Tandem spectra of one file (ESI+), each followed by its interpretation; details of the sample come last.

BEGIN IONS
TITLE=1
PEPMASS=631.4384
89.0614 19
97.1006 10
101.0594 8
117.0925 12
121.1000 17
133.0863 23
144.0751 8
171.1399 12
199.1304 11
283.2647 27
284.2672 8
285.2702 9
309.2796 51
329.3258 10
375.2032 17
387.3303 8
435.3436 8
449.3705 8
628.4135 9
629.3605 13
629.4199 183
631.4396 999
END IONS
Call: Low-mass fragments fit 133.0863 C6H13O3+, 97.1006 C7H13+. tR 428 s.

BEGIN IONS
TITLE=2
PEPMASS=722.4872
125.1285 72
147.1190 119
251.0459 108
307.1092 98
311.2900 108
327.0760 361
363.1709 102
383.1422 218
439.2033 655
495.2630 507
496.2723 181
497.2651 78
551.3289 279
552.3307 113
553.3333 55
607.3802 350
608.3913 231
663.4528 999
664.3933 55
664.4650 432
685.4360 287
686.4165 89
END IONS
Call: Tentative composition C44H69NO5P+. tR 587 s.
Peak formulas, by exact mass: m/z 664.4650 C42H65O4P+•; m/z 663.4528 C42H64O4P+ (C2H5NO lost); m/z 607.3802 C37H54NO4P+•; m/z 551.3289 C34H48O4P+ (C10H21NO lost); m/z 496.2723 C30H41O4P+•; m/z 495.2630 C30H40O4P+; m/z 439.2033 C26H32O4P+; m/z 363.1709 C20H28O4P+; m/z 327.0760 C18H16O4P+; m/z 307.1092 C16H20O4P+; m/z 251.0459 C12H12O4P+

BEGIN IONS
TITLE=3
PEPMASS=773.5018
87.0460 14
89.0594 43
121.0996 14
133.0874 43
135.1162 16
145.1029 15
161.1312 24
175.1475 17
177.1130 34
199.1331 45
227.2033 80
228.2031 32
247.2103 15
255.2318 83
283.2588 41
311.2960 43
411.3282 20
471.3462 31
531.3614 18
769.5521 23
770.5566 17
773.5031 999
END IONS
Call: Low-mass fragments fit 135.1162 C10H15+, 89.0594 C4H9O2+. Possible markers: 89.0594 (polyethylene glycol unit). tR 401 s.

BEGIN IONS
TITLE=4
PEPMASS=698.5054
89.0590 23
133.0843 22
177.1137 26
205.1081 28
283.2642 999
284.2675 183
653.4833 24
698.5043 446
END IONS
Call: Tentative composition C35H72NO12+. tR 433 s.
Chance of each structure for C35H68O12 [M+NH4]+: CCCCCCCCCCCCCCCC(=O)OCCOCCOCCOCCOCCOCCOCCOCCOCCC(=O)O (0.48); CCCCCCCCCCCCCCCC(=O)OCCOCCOCCOCCOCCOCCOCCOCCOCC(=O)OC (0.09); none of these (0.43)
Peak formulas, by exact mass: m/z 698.5043 precursor; m/z 283.2642 C18H35O2+

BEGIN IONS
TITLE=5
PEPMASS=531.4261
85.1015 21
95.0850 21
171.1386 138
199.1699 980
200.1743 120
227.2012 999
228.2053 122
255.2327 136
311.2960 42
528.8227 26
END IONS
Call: Tentative composition C30H59O7+. tR 498 s.
Chance of each structure for C30H58O7 [M+H]+: CCCCCCCCCCCC(=O)OCCOCCOCCOCCOC(=O)CCCCCCCCC (0.48); none of these (0.52)
Peak formulas, by exact mass: m/z 311.2960 C20H39O2+; m/z 255.2327 C16H31O2+; m/z 227.2012 C14H27O2+; m/z 199.1699 C12H23O2+; m/z 171.1386 C10H19O2+

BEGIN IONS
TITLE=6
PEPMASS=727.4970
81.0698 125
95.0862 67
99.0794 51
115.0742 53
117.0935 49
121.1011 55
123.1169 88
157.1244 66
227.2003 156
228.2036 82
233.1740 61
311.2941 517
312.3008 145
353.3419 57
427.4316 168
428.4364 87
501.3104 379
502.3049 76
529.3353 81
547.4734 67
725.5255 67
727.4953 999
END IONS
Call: Low-mass fragments fit 123.1169 C9H15+, 121.1011 C9H13+, 95.0862 C7H11+, 81.0698 C6H9+. tR 509 s.

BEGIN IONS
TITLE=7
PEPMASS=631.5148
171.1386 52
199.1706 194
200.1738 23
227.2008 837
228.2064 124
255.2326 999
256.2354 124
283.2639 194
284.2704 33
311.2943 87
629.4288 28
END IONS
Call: Low-mass fragments fit 171.1386 C10H19O2+. Formula candidates: C37H67N4O4+ (score 0.11, explains 82%). tR 553 s.

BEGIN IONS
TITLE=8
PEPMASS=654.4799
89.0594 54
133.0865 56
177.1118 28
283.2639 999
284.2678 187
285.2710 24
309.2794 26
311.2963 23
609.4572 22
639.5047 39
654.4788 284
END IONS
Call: Tentatively CCCCCCCCCCCCCCCC(=O)OCCOCCOCCOCCOCCOCCOCCOCC(=O)OC or a related isomer (C33H64O11, [M+NH4]+). tR 435 s.
Chance of each structure for C33H64O11 [M+NH4]+: CCCCCCCCCCCCCCCC(=O)OCCOCCOCCOCCOCCOCCOCCOCCC(=O)O (0.30); CCCCCCCCCCCCCCCC(=O)OCCOCCOCCOCCOCCOCCOCCOCC(=O)OC (0.30); none of these (0.40)
Peak formulas, by exact mass: m/z 654.4788 precursor; m/z 283.2639 C18H35O2+; m/z 133.0865 C6H13O3+; m/z 89.0594 C4H9O2+

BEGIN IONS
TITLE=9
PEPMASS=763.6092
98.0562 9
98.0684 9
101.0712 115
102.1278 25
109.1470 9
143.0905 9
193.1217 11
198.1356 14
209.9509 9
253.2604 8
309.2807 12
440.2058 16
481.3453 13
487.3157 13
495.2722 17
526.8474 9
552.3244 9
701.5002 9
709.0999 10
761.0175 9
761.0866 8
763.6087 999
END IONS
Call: Tentative composition C44H84NaO8+. A better scan would help confirm this. tR 586 s.

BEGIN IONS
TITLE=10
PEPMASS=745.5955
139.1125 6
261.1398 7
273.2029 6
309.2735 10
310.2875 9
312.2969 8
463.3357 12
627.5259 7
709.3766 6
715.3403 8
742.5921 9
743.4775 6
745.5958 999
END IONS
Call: Tentative composition C44H82NaO7+. Another ion of the same compound would help confirm this. tR 599 s.

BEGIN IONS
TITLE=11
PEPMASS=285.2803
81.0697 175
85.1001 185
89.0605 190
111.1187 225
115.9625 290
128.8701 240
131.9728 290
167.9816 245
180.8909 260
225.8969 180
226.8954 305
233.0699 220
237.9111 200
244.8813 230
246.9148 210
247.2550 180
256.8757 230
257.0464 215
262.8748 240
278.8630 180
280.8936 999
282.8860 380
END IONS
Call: Tentative composition C18H37O2+. A better scan would help confirm this. Some main peaks are unassigned, so the spectrum may be mixed. tR 631 s.

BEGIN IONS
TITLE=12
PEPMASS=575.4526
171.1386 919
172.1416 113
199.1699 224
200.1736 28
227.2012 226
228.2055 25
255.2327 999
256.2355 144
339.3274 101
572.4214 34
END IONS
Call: Tentative composition C32H63O8+. tR 496 s.
Chance of each structure for C32H62O8 [M+H]+: CCCCCCCCCCCCCC(=O)OCCOCCOCCOCCOCCOC(=O)CCCCCCC (in silico) (0.16); none of these (0.84)
Peak formulas, by exact mass: m/z 339.3274 C22H43O2+; m/z 255.2327 C16H31O2+; m/z 227.2012 C14H27O2+; m/z 199.1699 C12H23O2+; m/z 171.1386 C10H19O2+

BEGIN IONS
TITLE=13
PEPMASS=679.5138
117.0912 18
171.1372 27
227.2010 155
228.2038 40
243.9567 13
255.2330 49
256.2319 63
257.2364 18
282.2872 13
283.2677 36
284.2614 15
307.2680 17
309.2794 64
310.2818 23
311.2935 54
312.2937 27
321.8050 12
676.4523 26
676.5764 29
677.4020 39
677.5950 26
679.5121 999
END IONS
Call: No confident match or formula. tR 555 s.

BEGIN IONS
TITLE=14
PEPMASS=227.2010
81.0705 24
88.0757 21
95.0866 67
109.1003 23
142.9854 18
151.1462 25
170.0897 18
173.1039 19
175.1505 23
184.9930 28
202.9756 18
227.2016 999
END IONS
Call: Tentative composition C14H27O2+. tR 521 s.

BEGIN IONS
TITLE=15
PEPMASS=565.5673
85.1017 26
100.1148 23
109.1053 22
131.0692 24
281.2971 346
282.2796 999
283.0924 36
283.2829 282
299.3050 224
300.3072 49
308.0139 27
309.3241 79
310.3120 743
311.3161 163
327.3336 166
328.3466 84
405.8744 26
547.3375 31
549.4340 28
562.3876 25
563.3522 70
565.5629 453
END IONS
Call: Tentatively N-[2-(hexadecanoylamino)ethyl]octadecanamide, CCCCCCCCCCCCCCCCCC(=O)NCCNC(=O)CCCCCCCCCCCCCCC or a related isomer (C36H72N2O2, [M+H]+). A better scan would help confirm this. tR 577 s.
Chance of each structure for C36H72N2O2 [M+H]+: N-[2-(hexadecanoylamino)ethyl]octadecanamide, CCCCCCCCCCCCCCCCCC(=O)NCCNC(=O)CCCCCCCCCCCCCCC (0.60); none of these (0.40)
Peak formulas, by exact mass: m/z 565.5629 precursor; m/z 310.3120 C20H40NO+; m/z 299.3050 C18H39N2O+; m/z 282.2796 C18H36NO+; m/z 281.2971 C18H37N2+

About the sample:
Instrument: maXis
Method: RP C18 LC-MS/MS positive, maXis qTOF
Run type: blank
Data set: AMG 500 antibiotics 09222016
Tags: Fecal, American Gut, antibiotic
